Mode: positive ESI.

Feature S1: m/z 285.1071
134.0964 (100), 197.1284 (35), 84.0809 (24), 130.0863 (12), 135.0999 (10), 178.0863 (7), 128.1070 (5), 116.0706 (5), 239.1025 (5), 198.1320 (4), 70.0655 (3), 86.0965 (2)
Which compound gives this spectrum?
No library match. Formula candidates: C12H17N2O6+ 0.72. If right, neutral C12H16N2O6, [M+H]+. If C12H17N2O6+: peaks explained: 239.1025 C11H15N2O4+, 197.1284 C10H17N2O2+, 178.0863 C10H12NO2+, 134.0964 C9H12N+, 130.0863 C6H12NO2+, 128.1070 C7H14NO+, 116.0706 C5H10NO2+, 84.0809 C5H10N+. Elutes at 1.6 min.

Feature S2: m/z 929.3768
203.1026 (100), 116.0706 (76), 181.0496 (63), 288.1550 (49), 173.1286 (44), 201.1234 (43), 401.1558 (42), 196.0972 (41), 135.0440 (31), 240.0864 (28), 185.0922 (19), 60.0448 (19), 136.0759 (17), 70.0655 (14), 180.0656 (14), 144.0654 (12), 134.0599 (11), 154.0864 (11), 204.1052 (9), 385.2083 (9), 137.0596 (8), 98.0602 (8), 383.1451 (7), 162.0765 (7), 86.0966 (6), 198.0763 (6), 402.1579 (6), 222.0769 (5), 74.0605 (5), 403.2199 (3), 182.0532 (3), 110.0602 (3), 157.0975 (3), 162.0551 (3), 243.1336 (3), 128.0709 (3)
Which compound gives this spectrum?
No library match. Formula: undetermined. By mass alone: 173.1286 C8H17N2O2+, 154.0864 C8H12NO2+, 144.0654 C6H10NO3+, 136.0759 C8H10NO+, 116.0706 C5H10NO2+, 98.0602 C5H8NO+, 86.0966 C5H12N+, 70.0655 C4H8N+, 60.0448 C2H6NO+. Elutes at 1.6 min.

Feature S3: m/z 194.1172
194.1175 (100, precursor), 135.0440 (51, C8H7O2+ (loss of C3H9N)), 58.0656 (14, C3H8N+), 84.0810 (10, C5H10N+), 177.0542 (7), 179.0341 (5), 167.0706 (5), 59.0496 (4, C3H7O+), 136.0477 (4), 105.0698 (4, C8H9+ (loss of C3H7NO2)), 153.0544 (4), 133.1009 (4), 170.9731 (3), 91.0543 (3, C7H7+), 123.0915 (3), 107.0491 (3, C7H7O+ (loss of C4H9NO)), 56.9653 (3), 125.0235 (3), 141.9703 (3), 89.0600 (2), 145.0288 (2), 70.0653 (2, C4H8N+), 161.0597 (2), 93.0698 (2, C7H9+), 149.0600 (2, C9H9O2+ (loss of C2H7N)), 109.0284 (2, C6H5O2+ (loss of C5H11N)), 157.0209 (2), 67.0547 (2, C5H7+), 130.0651 (1), 121.0650 (1), 170.0289 (1), 138.0661 (1), 150.1280 (1), 137.1071 (1), 149.0958 (1), 135.1170 (1)
Best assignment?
C11H16NO2+; most likely C11H15NO2 as [M+H]+. No structure assigned. Elutes at 1.7 min.

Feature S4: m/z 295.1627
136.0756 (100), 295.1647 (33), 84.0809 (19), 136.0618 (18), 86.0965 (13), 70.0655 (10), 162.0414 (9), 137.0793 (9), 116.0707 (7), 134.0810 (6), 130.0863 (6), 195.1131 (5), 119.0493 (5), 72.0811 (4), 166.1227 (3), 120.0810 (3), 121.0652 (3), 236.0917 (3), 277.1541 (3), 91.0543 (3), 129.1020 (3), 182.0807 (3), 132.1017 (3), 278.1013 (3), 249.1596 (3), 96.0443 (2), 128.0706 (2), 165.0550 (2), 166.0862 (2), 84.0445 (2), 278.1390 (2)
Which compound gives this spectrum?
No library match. Formula candidates: C13H24N2NaO4+ 0.09. By mass alone: 134.0810 C5H12NO3+, 130.0863 C6H12NO2+, 116.0707 C5H10NO2+, 86.0965 C5H12N+, 84.0809 C5H10N+, 70.0655 C4H8N+. Elutes at 1.7 min.

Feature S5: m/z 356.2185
356.2182 (100, precursor), 110.0713 (44, C5H8N3+), 310.2118 (24, C16H28N3O3+ (loss of CH2O2)), 156.0769 (21, C6H10N3O2+), 95.0605 (7, C5H7N2+), 84.0809 (7, C5H10N+), 70.0654 (7, C4H8N+), 86.0966 (6, C5H12N+), 116.0706 (5, C5H10NO2+), 112.0870 (5, C5H10N3+), 311.2183 (3), 72.0811 (3, C4H10N+), 128.1071 (3, C7H14NO+), 200.1392 (2, C9H18N3O2+), 84.0446 (2, C4H6NO+), 83.0607 (2, C4H7N2+), 312.2282 (2), 111.0744 (2), 157.0802 (1), 129.1023 (1), 130.0862 (1), 128.0706 (1), 197.1285 (1), 127.0391 (1), 81.0701 (1), 120.0804 (1), 113.0711 (1)
Best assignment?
C17H30N3O5+; most likely C17H29N3O5 as [M+H]+. No structure assigned. Class: Carboxylic acids and derivatives. Elutes at 1.6 min.

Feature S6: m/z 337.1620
234.1237 (100, C12H16N3O2+), 235.1270 (15), 86.0350 (13), 60.0561 (4), 252.1340 (3), 84.0809 (3), 70.0654 (3), 206.1174 (2), 123.0791 (2)
Annotation?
Best ion formula, uncertain: C14H21N6O4+. This ion alone may not settle the call. Elutes at 1.6 min.

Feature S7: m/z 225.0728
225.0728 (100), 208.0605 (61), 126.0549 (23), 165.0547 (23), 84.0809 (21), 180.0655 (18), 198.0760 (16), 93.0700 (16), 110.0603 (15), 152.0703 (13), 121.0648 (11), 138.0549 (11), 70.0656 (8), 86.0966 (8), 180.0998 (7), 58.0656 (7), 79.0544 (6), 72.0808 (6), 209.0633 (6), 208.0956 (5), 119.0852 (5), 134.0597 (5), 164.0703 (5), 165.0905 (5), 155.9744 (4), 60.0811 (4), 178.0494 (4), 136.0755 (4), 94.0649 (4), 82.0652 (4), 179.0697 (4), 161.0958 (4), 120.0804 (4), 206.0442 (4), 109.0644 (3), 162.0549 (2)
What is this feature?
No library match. Formula: undetermined. By mass alone: 120.0804 C8H10N+, 94.0649 C6H8N+, 93.0700 C7H9+, 82.0652 C5H8N+, 79.0544 C6H7+. Elutes at 1.6 min.

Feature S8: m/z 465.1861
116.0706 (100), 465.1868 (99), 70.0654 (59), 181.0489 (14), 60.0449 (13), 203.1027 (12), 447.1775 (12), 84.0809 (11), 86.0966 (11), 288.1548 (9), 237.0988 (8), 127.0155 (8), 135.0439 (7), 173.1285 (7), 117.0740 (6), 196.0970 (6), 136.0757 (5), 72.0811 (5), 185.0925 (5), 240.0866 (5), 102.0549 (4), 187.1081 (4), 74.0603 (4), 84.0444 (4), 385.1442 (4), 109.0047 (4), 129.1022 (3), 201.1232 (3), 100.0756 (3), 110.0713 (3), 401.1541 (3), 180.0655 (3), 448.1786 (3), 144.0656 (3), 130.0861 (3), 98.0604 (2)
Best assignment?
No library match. Formula: undetermined. Losses from the precursor: H2O to 447.1775. By mass alone: 136.0757 C8H10NO+, 116.0706 C5H10NO2+, 86.0966 C5H12N+, 84.0809 C5H10N+, 70.0654 C4H8N+, 60.0449 C2H6NO+. Elutes at 1.6 min.

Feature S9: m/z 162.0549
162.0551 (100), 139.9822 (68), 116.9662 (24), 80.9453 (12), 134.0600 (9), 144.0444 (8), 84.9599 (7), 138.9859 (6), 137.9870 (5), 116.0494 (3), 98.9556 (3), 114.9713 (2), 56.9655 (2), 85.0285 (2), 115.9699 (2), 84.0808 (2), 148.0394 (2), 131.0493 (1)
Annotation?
Probably not a sample metabolite as such: magnesium adduct ion, MgC3H12N3OS+. Elutes at 1.6 min.

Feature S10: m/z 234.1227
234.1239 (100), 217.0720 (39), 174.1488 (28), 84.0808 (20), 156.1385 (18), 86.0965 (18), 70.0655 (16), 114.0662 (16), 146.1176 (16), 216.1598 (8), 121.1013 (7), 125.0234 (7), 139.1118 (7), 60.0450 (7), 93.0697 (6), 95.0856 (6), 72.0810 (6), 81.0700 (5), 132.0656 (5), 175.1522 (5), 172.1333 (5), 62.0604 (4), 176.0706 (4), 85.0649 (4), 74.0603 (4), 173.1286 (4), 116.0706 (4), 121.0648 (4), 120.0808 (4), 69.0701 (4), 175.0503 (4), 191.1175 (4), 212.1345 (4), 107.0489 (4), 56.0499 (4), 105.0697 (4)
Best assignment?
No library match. Formula: undetermined. By mass alone: 173.1286 C8H17N2O2+, 156.1385 C9H18NO+, 139.1118 C9H15O+, 120.0808 C8H10N+, 116.0706 C5H10NO2+, 105.0697 C8H9+, 95.0856 C7H11+, 93.0697 C7H9+, 86.0965 C5H12N+, 85.0649 C5H9O+, 84.0808 C5H10N+, 81.0700 C6H9+, 74.0603 C3H8NO+, 72.0810 C4H10N+, 70.0655 C4H8N+, 69.0701 C5H9+, 62.0604 C2H8NO+, 60.0450 C2H6NO+, 56.0499 C3H6N+. Elutes at 1.6 min.

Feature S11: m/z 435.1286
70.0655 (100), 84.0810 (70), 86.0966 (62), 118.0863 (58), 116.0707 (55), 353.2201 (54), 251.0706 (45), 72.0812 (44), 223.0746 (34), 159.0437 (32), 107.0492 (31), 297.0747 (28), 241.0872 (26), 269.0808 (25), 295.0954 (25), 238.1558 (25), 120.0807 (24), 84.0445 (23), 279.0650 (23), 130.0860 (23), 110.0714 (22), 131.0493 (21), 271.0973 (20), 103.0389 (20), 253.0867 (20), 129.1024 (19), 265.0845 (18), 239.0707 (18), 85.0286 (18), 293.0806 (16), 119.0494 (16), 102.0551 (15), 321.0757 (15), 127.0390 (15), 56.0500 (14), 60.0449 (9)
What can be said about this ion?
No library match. Formula: undetermined. By mass alone: 129.1024 C6H13N2O+, 127.0390 C6H7O3+, 120.0807 C8H10N+, 118.0863 C5H12NO2+, 116.0707 C5H10NO2+, 107.0492 C7H7O+, 103.0389 C4H7O3+, 102.0551 C4H8NO2+, 86.0966 C5H12N+, 85.0286 C4H5O2+, 84.0810 C5H10N+, 84.0445 C4H6NO+, 72.0812 C4H10N+, 70.0655 C4H8N+, 60.0449 C2H6NO+, 56.0500 C3H6N+. Elutes at 1.7 min.

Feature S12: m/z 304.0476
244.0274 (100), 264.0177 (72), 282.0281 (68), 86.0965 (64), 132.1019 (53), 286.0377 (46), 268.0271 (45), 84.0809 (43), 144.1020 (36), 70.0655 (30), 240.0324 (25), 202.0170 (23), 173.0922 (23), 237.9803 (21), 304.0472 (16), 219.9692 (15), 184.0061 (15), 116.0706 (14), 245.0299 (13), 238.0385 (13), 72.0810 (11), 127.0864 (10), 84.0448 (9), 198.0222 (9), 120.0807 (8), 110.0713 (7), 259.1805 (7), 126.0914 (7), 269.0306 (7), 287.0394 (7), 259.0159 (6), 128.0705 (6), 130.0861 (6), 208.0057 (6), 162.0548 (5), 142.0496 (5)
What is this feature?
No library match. Formula: undetermined. Losses from the precursor: H2O to 286.0377, 2 H2O to 268.0271, C2H4O2 to 244.0274, CH2O2 + H2O to 240.0324. By mass alone: 142.0496 C6H8NO3+, 126.0914 C7H12NO+, 120.0807 C8H10N+, 116.0706 C5H10NO2+, 86.0965 C5H12N+, 84.0809 C5H10N+, 84.0448 C4H6NO+, 72.0810 C4H10N+, 70.0655 C4H8N+. Elutes at 1.6 min.

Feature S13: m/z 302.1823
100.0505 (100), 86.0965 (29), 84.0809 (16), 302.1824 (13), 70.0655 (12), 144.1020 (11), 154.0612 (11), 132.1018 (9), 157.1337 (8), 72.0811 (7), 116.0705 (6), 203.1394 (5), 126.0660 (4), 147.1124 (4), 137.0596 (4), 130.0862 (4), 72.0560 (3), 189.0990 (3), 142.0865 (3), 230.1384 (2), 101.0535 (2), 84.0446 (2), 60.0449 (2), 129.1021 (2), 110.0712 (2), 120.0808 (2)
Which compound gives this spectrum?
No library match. Formula candidates: C12H24N5O4+ 0.87. If right, neutral C12H23N5O4, [M+H]+. If C12H24N5O4+: fragment formulas: 203.1394 C9H19N2O3+, 157.1337 C8H17N2O+, 154.0612 C6H8N3O2+, 144.1020 C7H14NO2+, 132.1018 C6H14NO2+, 126.0660 C5H8N3O+, 116.0705 C5H10NO2+, 100.0505 C3H6N3O+, 86.0965 C5H12N+, 84.0809 C5H10N+, 72.0811 C4H10N+, 70.0655 C4H8N+. Elutes at 1.6 min.

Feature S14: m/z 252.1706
210.1601 (100, C11H20N3O+ (loss of C2H2O)), 192.1495 (37, C11H18N3+ (loss of C2H4O2)), 252.1723 (30, precursor), 134.0964 (28, C9H12N+), 86.0965 (20, C5H12N+), 151.1230 (16, C9H15N2+), 211.1636 (14), 234.1246 (14), 84.0809 (11, C5H10N+), 193.1334 (11, C11H17N2O+ (loss of C2H5NO)), 116.0706 (11, C5H10NO2+), 168.1495 (10, C9H18N3+ (loss of C4H4O2)), 72.0810 (9, C4H10N+), 234.1600 (9, C13H20N3O+ (loss of H2O)), 104.1069 (8, C5H14NO+), 152.1071 (7, C9H14NO+), 70.0654 (7, C4H8N+), 193.1525 (5), 182.1290 (5, C9H16N3O+ (loss of C4H6O)), 236.1757 (5), 120.0808 (4, C8H10N+), 162.0545 (3), 135.0994 (3), 125.0708 (2)
Best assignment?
C13H22N3O2+; most likely C13H21N3O2 as [M+H]+. No structure assigned. This scan alone may not settle the call. Elutes at 1.6 min.

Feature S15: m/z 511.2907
511.2921 (100, precursor), 112.1121 (55, C7H14N+), 129.1387 (51, C7H17N2+), 84.0809 (29, C5H10N+), 70.0655 (29, C4H8N+), 331.1284 (25, C17H19N2O5+), 116.0708 (13, C5H10NO2+), 437.2076 (13, C25H29N2O5+ (loss of C3H10N2)), 72.0810 (13, C4H10N+), 86.0965 (12, C5H12N+), 494.2666 (10, C28H36N3O5+ (loss of NH3)), 213.1235 (9, C10H17N2O3+), 254.0812 (9, C15H12NO3+), 366.1348 (8, C21H20NO5+), 58.0656 (8, C3H8N+), 110.0714 (7, C5H8N3+), 271.1086 (7, C15H15N2O3+), 84.0445 (6, C4H6NO+), 86.0601 (6, C4H8NO+), 347.1242 (5), 156.0777 (3, C6H10N3O2+), 155.1183 (3, C8H15N2O+), 208.0763 (3, C14H10NO+), 129.1022 (3, C6H13N2O+), 136.0761 (3, C8H10NO+), 332.1329 (3), 113.1154 (3), 144.0807 (2, C10H10N+), 438.2118 (2), 111.0439 (2, C6H7O2+), 130.1416 (2), 495.2643 (2), 285.1237 (2), 127.0390 (2), 338.1407 (2), 155.0818 (2)
Best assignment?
Best ion formula, uncertain: C28H39N4O5+. Elutes at 1.6 min.

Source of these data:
Sample origin: Mus musculus
Acquired on: Q Exactive
Study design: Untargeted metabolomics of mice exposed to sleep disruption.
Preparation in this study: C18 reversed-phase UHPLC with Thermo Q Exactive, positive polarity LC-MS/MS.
Strain: C57BL/6N
Method: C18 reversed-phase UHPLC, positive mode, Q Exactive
Treatment: sleep disruption (group not specified)
Dataset: ONR MouseStudy
